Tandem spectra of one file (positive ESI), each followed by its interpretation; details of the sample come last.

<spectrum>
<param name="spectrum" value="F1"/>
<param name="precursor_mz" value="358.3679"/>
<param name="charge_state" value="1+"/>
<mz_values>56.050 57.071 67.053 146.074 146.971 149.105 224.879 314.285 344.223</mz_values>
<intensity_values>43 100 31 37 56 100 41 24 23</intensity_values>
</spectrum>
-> Best ion formula, uncertain: C22H48NO2+. Some main peaks are unassigned, so the spectrum may be mixed. It comes off at 4.8 min.

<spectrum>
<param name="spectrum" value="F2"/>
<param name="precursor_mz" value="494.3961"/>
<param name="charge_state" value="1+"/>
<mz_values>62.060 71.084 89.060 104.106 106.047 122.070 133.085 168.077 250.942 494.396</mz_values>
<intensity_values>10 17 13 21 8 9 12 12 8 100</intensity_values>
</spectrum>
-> Best ion formula, uncertain: C26H57NO5P+. A better scan would help confirm this. It comes off at 4.9 min.

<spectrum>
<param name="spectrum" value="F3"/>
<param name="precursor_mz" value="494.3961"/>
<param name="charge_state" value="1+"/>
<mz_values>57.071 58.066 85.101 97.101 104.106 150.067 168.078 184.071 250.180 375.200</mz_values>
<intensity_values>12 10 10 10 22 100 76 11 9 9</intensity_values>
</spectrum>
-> Best ion formula, uncertain: C26H57NO5P+. Estimated probability 0.64. It comes off at 4.9 min.
Peak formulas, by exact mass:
  58.066 C3H8N+
  85.101 C6H13+
  97.101 C7H13+
  104.106 C5H14NO+
  168.078 C5H15NO3P+
  250.180 C15H24NO2+

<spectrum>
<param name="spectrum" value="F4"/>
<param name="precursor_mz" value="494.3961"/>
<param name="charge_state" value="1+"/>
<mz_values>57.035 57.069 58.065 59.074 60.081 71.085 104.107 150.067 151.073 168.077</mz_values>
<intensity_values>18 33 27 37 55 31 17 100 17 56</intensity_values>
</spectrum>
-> Best ion formula, uncertain: C26H57NO5P+. Estimated probability 0.84. It comes off at 4.9 min.
Structure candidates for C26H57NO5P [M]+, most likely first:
  CCCCCCCCCCCCCCCCCCOCC(O)COP(=O)(O)CC[N+](C)(C)C (0.08)
  CCCCCCCCCCCCCCCCOCC(COP(=O)(O)CC[N+](C)(C)C)OCC (in silico) (0.05)
  not listed (0.87)
Peak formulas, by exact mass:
  57.069 C4H9+
  58.065 C3H8N+
  60.081 C3H10N+
  71.085 C5H11+
  104.107 C5H14NO+
  168.077 C5H15NO3P+

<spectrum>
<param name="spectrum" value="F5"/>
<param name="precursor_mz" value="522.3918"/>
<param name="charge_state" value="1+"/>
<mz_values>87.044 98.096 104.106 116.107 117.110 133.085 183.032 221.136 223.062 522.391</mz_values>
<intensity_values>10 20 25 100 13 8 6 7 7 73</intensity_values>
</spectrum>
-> Likely the lipid LPC O-19:1 (C27H56NO6P, [M+H]+). Estimated probability 0.75. It comes off at 4.9 min.
Peak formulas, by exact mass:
  87.044 C4H7O2+
  98.096 C6H12N+
  116.107 C6H14NO+
  522.391 precursor

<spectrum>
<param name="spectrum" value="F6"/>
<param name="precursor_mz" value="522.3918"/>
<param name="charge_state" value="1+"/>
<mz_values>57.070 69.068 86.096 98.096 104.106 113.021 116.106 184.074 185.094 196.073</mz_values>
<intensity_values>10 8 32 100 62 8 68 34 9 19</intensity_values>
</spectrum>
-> Ion C27H57NO6P+, likely [M+H]+ of C27H56NO6P; structure open. Likely class: Glycerophospholipids. Estimated probability 0.83. It comes off at 4.9 min.
Peak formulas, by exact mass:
  57.070 C4H9+
  86.096 C5H12N+
  98.096 C6H12N+
  104.106 C5H14NO+
  116.106 C6H14NO+
  184.074 C5H15NO4P+
  185.094 C6H18O4P+
  196.073 C6H15NO4P+

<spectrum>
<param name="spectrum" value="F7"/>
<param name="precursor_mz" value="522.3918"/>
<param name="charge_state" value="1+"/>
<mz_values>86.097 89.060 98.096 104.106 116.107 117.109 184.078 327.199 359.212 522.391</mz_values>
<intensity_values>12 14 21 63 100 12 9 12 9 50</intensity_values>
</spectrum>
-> Ion C27H57NO6P+, likely [M+H]+ of C27H56NO6P; structure open. Estimated probability 0.82. It comes off at 4.9 min.
Peak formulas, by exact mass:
  86.097 C5H12N+
  98.096 C6H12N+
  104.106 C5H14NO+
  116.107 C6H14NO+
  522.391 precursor

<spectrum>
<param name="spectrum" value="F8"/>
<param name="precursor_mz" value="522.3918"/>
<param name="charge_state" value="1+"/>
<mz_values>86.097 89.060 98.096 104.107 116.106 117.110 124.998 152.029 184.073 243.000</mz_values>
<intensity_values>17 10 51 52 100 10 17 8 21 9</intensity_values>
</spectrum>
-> Ion C27H57NO6P+, likely [M+H]+ of C27H56NO6P; structure open. Likely class: Glycerophospholipids. Estimated probability 0.83. It comes off at 4.9 min.
Peak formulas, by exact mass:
  98.096 C6H12N+
  104.107 C5H14NO+
  116.106 C6H14NO+
  184.073 C5H15NO4P+

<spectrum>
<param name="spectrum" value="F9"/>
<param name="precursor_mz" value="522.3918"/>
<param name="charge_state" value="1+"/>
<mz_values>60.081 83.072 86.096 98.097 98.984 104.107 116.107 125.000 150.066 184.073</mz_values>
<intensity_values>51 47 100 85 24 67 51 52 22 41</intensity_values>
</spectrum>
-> Likely the lipid LPC O-19:1 (C27H56NO6P, [M+H]+). Estimated probability 0.85. It comes off at 4.9 min.
Peak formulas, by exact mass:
  60.081 C3H10N+
  86.096 C5H12N+
  98.097 C6H12N+
  98.984 H4O4P+
  104.107 C5H14NO+
  116.107 C6H14NO+
  125.000 C2H6O4P+
  150.066 C9H10O2+•
  184.073 C5H15NO4P+

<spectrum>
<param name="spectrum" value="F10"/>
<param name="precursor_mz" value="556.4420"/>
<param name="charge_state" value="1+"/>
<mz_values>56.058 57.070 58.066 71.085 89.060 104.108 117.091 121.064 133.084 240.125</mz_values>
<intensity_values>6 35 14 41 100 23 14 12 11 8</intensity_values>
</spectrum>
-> Tentatively Octaethylene glycol monododecyl ether, CCCCCCCCCCCCOCCOCCOCCOCCOCCOCCOCCOCCO or a related isomer (C28H58O9, [M+NH4]+). Likely class: Organooxygen compounds. A better scan would help confirm this. Estimated probability 0.60. It comes off at 4.9 min.
Structure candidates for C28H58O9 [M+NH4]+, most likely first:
  Octaethylene glycol monododecyl ether, CCCCCCCCCCCCOCCOCCOCCOCCOCCOCCOCCOCCO (0.60)
  CC(C)CC(C)CC(CC(C)C)OCCOCCOCCOCCOCCOCCOCCOCCO (0.03)
  not listed (0.37)
Peak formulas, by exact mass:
  57.070 C4H9+
  71.085 C5H11+
  89.060 C4H9O2+
  117.091 C6H13O2+
  121.064 C8H9O+

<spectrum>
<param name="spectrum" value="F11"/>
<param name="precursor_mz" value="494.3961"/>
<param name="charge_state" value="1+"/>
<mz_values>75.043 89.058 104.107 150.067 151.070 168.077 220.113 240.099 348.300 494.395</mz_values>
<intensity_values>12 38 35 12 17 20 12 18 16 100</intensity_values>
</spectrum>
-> Best ion formula, uncertain: C26H57NO5P+. A better scan would help confirm this. Estimated probability 0.83. It comes off at 4.9 min.
Peak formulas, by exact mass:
  75.043 C3H7O2+
  104.107 C5H14NO+
  168.077 C5H15NO3P+
  240.099 C8H19NO5P+
  494.395 precursor

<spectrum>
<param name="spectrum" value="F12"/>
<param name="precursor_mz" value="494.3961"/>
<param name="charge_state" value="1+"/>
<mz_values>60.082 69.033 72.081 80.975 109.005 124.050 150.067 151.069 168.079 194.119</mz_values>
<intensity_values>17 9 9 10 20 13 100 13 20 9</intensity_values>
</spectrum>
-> Best ion formula, uncertain: C26H57NO5P+. Estimated probability 0.84. It comes off at 5.0 min.
Structure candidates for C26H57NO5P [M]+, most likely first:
  CCCCCCCCCCCCCCCCCCOCC(O)COP(=O)(O)CC[N+](C)(C)C (0.08)
  CCCCCCCCCCCCCCCCOCC(COP(=O)(O)CC[N+](C)(C)C)OCC (in silico) (0.05)
  not listed (0.87)
Peak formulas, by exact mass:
  69.033 C4H5O+
  72.081 C4H10N+
  109.005 C2H6O3P+
  168.079 C5H15NO3P+

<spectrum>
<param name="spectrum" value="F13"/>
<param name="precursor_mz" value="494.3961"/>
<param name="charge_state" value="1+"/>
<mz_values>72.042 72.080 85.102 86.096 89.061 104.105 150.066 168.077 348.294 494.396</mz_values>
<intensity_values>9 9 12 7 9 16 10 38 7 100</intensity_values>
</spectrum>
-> Best ion formula, uncertain: C26H57NO5P+. Estimated probability 0.58. It comes off at 5.0 min.
Structure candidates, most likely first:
  CCCCCCCCCCCCCCCCOCC(CCP(=O)([O-])OCC[N+](C)(C)C)OC as [M+H]+ (0.14)
  CCCCCCCCCCCCCCCCOC(C)(C)C(O)COP(O)OCC[N+](C)(C)C as [M]+ (0.06)
  not listed (0.80)
Peak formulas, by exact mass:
  72.080 C4H10N+
  85.102 C6H13+
  86.096 C5H12N+
  150.066 C9H10O2+•
  168.077 C5H15NO3P+
  494.396 precursor

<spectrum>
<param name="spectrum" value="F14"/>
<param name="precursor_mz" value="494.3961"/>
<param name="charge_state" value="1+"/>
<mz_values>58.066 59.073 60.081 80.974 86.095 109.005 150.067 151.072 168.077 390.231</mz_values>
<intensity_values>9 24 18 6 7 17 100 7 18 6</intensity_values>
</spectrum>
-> Best ion formula, uncertain: C26H57NO5P+. Estimated probability 0.84. It comes off at 5.0 min.
Structure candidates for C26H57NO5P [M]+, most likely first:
  CCCCCCCCCCCCCCCCCCOCC(O)COP(=O)(O)CC[N+](C)(C)C (0.08)
  CCCCCCCCCCCCCCCCOCC(COP(=O)(O)CC[N+](C)(C)C)OCC (in silico) (0.05)
  not listed (0.87)
Peak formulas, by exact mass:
  60.081 C3H10N+
  80.974 H2O3P+
  109.005 C2H6O3P+
  168.077 C5H15NO3P+

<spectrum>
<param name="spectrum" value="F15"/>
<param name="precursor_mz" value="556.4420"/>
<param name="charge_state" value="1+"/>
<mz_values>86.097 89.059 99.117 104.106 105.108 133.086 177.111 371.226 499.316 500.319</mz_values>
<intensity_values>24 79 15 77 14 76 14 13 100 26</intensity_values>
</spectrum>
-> Best ion formula, uncertain: C28H62NO9+. Likely class: Organooxygen compounds. Estimated probability 0.90. It comes off at 5.0 min.
Peak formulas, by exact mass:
  89.059 C4H9O2+
  99.117 C7H15+
  133.086 C6H13O3+
  177.111 C8H17O4+
  371.226 C16H35O9+

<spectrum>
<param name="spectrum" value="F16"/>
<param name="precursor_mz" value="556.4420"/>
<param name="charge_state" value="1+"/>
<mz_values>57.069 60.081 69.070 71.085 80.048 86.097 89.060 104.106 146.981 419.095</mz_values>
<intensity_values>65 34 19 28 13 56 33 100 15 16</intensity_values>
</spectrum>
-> Best ion formula, uncertain: C28H62NO9+. Estimated probability 0.90. It comes off at 5.0 min.
Peak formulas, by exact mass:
  57.069 C4H9+
  69.070 C5H9+
  71.085 C5H11+
  89.060 C4H9O2+

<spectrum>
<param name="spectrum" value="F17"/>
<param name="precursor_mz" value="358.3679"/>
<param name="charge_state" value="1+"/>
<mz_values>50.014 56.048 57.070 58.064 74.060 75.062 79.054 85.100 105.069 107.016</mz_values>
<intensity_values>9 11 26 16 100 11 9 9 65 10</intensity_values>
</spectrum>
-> Best ion formula, uncertain: C22H48NO2+. Estimated probability 0.87. It comes off at 5.0 min.
Structure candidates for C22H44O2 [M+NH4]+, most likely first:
  behenic-acid, CCCCCCCCCCCCCCCCCCCCCC(=O)O (0.10)
  not listed (0.90)
Peak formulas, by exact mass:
  57.070 C4H9+
  58.064 C3H8N+
  74.060 C3H8NO+
  79.054 C6H7+
  85.100 C6H13+

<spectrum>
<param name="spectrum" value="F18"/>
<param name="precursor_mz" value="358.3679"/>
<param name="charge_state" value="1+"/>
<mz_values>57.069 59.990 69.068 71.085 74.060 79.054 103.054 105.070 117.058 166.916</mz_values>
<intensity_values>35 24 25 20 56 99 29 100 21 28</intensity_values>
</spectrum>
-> Composition C22H48NO2+; not identified further. It comes off at 5.0 min.

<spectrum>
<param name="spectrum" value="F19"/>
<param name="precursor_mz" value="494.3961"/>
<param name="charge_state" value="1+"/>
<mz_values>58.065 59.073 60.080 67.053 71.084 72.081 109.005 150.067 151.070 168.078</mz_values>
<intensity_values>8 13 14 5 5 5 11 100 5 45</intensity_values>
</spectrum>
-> Best ion formula, uncertain: C26H57NO5P+. Estimated probability 0.84. It comes off at 5.1 min.
Structure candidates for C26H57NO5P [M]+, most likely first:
  CCCCCCCCCCCCCCCCCCOCC(O)COP(=O)(O)CC[N+](C)(C)C (0.08)
  CCCCCCCCCCCCCCCCOCC(COP(=O)(O)CC[N+](C)(C)C)OCC (in silico) (0.05)
  not listed (0.87)
Peak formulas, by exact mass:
  58.065 C3H8N+
  60.080 C3H10N+
  71.084 C5H11+
  72.081 C4H10N+
  109.005 C2H6O3P+
  168.078 C5H15NO3P+

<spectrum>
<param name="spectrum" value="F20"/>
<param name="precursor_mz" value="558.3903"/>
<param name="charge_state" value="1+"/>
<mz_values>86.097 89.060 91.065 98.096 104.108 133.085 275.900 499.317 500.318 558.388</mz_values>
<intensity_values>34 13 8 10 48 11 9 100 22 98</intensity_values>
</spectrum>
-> Likely the lipid LPC O-20:1 (C28H58NO6P, [M+Na]+). A better scan would help confirm this. Estimated probability 0.70. It comes off at 5.1 min.
Peak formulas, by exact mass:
  86.097 C5H12N+
  98.096 C6H12N+
  499.317 C25H49NaO6P+ loss of C3H9N
  558.388 precursor

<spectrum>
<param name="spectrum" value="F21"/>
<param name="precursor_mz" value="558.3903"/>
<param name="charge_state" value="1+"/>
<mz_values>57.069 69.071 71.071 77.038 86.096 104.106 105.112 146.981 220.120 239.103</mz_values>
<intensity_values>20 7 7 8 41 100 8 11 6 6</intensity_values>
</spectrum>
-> Ion C28H58NNaO6P+, likely [M+Na]+ of C28H58NO6P; structure open. Likely class: Glycerophospholipids. Estimated probability 0.84. It comes off at 5.1 min.
Peak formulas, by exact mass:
  57.069 C4H9+
  77.038 C6H5+
  86.096 C5H12N+
  104.106 C5H14NO+
  146.981 C2H5NaO4P+

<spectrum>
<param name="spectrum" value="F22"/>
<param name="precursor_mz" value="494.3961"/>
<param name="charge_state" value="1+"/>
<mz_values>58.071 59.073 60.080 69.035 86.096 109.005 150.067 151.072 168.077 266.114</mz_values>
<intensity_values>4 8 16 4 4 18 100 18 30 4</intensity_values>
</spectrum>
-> Best ion formula, uncertain: C26H57NO5P+. Estimated probability 0.84. It comes off at 5.1 min.
Structure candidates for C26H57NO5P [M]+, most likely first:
  CCCCCCCCCCCCCCCCCCOCC(O)COP(=O)(O)CC[N+](C)(C)C (0.08)
  CCCCCCCCCCCCCCCCOCC(COP(=O)(O)CC[N+](C)(C)C)OCC (in silico) (0.05)
  not listed (0.87)
Peak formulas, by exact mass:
  60.080 C3H10N+
  109.005 C2H6O3P+
  168.077 C5H15NO3P+

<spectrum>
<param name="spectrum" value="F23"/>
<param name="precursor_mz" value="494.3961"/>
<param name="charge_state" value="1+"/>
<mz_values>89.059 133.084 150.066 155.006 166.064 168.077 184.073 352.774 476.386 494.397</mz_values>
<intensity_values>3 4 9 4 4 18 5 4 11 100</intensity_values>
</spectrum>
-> Best ion formula, uncertain: C26H57NO5P+. A better scan would help confirm this. It comes off at 5.2 min.

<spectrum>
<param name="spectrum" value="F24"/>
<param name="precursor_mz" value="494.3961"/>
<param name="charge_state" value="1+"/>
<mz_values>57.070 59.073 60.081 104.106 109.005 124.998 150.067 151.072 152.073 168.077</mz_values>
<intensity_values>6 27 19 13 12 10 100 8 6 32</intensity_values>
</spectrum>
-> Best ion formula, uncertain: C26H57NO5P+. Estimated probability 0.84. It comes off at 5.2 min.
Structure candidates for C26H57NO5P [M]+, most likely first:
  CCCCCCCCCCCCCCCCCCOCC(O)COP(=O)(O)CC[N+](C)(C)C (0.08)
  CCCCCCCCCCCCCCCCOCC(COP(=O)(O)CC[N+](C)(C)C)OCC (in silico) (0.05)
  not listed (0.87)
Peak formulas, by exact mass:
  57.070 C4H9+
  60.081 C3H10N+
  104.106 C5H14NO+
  109.005 C2H6O3P+
  168.077 C5H15NO3P+

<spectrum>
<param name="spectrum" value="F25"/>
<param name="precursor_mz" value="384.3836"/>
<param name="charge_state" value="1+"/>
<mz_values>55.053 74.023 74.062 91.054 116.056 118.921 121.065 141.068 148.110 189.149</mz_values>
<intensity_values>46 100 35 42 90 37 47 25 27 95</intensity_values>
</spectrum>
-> Best ion formula, uncertain: C24H50NO2+. Some main peaks are unassigned, so the spectrum may be mixed. It comes off at 5.2 min.

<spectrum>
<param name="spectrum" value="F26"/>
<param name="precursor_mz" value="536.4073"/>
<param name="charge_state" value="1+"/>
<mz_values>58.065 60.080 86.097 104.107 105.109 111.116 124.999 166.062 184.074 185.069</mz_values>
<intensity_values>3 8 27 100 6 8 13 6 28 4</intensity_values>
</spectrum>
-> Likely the lipid LPC O-20:1 (C28H58NO6P, [M+H]+). Estimated probability 0.84. It comes off at 5.2 min.
Peak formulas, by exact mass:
  60.080 C3H10N+
  86.097 C5H12N+
  104.107 C5H14NO+
  111.116 C8H15+
  124.999 C2H6O4P+
  166.062 C5H13NO3P+
  184.074 C5H15NO4P+

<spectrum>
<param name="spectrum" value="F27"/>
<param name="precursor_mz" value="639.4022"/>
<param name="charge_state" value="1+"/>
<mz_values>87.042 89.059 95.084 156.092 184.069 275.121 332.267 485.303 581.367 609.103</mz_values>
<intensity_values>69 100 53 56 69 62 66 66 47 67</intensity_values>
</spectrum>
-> Fragments with one fitting formula: 95.084 C7H11+, 89.059 C4H9O2+. Possible markers: 89.059 (polyethylene glycol unit). No confident formula. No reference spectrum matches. It comes off at 5.2 min.

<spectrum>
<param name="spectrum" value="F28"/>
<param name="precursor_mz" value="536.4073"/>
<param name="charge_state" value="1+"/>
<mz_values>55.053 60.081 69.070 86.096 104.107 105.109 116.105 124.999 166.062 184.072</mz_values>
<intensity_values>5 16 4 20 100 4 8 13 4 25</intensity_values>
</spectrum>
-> Likely the lipid LPC O-20:1 (C28H58NO6P, [M+H]+). Estimated probability 0.84. It comes off at 5.3 min.
Peak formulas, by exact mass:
  55.053 C4H7+
  60.081 C3H10N+
  86.096 C5H12N+
  104.107 C5H14NO+
  124.999 C2H6O4P+
  184.072 C5H15NO4P+

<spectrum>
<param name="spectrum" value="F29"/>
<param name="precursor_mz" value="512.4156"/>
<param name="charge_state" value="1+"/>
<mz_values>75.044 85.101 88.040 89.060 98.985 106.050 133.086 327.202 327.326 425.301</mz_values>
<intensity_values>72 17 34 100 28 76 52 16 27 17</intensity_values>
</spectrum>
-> Best ion formula, uncertain: C26H58NO8+. Estimated probability 0.80. It comes off at 5.3 min.
Peak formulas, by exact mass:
  75.044 C3H7O2+
  85.101 C6H13+
  89.060 C4H9O2+
  133.086 C6H13O3+
  327.202 C14H31O8+

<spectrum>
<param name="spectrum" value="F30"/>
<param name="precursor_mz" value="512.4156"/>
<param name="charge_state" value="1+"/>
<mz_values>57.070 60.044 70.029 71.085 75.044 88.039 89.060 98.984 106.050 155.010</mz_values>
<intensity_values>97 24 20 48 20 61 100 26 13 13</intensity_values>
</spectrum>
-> Best ion formula, uncertain: C26H58NO8+. Estimated probability 0.58. It comes off at 5.3 min.
Peak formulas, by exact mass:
  57.070 C4H9+
  71.085 C5H11+
  75.044 C3H7O2+
  89.060 C4H9O2+

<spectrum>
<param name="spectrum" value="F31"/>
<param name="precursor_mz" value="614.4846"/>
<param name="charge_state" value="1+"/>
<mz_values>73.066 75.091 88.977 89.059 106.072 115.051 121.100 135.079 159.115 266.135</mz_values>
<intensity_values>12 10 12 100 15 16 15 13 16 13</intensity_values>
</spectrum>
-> Best ion formula, uncertain: C31H68NO10+. Estimated probability 0.60. It comes off at 5.3 min.
Structure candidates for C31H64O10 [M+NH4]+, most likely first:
  CCCCCCCCCCCCCOCCOCCOCCOCCOCCOCCOCCOCCOCCO (0.14)
  not listed (0.86)
Peak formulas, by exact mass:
  89.059 C4H9O2+
  121.100 C9H13+
  135.079 C9H11O+

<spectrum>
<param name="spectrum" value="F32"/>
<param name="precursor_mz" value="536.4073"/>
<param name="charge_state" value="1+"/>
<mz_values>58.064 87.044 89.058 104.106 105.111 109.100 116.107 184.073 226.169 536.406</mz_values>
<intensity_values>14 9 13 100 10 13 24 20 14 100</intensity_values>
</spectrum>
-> Likely the lipid LPC O-20:1 (C28H58NO6P, [M+H]+). Estimated probability 0.75. It comes off at 5.3 min.
Peak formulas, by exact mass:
  87.044 C4H7O2+
  104.106 C5H14NO+
  109.100 C8H13+
  116.107 C6H14NO+
  184.073 C5H15NO4P+
  536.406 precursor

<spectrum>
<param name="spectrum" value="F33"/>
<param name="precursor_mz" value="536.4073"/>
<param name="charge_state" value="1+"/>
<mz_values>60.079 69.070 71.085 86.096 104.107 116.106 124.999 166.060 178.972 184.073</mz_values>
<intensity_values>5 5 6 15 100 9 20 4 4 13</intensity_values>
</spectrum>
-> Likely the lipid LPC O-20:1 (C28H58NO6P, [M+H]+). Estimated probability 0.83. It comes off at 5.3 min.
Peak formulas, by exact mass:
  69.070 C5H9+
  71.085 C5H11+
  86.096 C5H12N+
  104.107 C5H14NO+
  116.106 C6H14NO+
  124.999 C2H6O4P+
  184.073 C5H15NO4P+

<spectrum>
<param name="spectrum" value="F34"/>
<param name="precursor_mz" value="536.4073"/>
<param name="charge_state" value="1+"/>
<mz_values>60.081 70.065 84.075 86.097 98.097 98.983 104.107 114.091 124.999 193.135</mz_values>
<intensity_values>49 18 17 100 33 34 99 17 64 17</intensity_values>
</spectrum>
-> Ion C28H59NO6P+, likely [M+H]+ of C28H58NO6P; structure open. Likely class: Glycerophospholipids. Estimated probability 0.86. It comes off at 5.3 min.
Structure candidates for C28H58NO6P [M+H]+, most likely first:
  CCCCCCCCCCCCCCCCCCOCC(CP(=O)([O-])OCC[N+](C)(C)C)OC(C)=O (0.06)
  CCCCCCCCCCCCC=CCCCCCOCC(COP(=O)([O-])OCC[N+](C)(C)C)OC (0.05)
  not listed (0.89)
Peak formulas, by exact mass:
  60.081 C3H10N+
  70.065 C4H8N+
  86.097 C5H12N+
  98.097 C6H12N+
  98.983 H4O4P+
  104.107 C5H14NO+
  114.091 C6H12NO+
  124.999 C2H6O4P+

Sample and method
Source: Tunicata
Mass spectrometer: 6545 Q-TOF LC/MS
Preparation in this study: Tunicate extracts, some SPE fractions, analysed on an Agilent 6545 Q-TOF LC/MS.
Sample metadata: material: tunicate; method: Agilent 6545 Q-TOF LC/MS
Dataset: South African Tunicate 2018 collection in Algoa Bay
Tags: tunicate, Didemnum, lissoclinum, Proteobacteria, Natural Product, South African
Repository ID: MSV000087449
